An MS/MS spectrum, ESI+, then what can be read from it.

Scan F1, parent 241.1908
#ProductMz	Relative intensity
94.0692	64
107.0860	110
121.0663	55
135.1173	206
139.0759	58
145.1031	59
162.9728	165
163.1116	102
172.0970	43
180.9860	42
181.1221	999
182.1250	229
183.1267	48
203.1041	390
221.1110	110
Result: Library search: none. Formula: undetermined. Fragments with one fitting formula: 135.1173 C10H15+, 107.0860 C8H11+. RT = 3.3 min

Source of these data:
Species: Cyanobacteria
MS platform: maXis
Title: Cyanobacteria Plate 32 33 34
Accession: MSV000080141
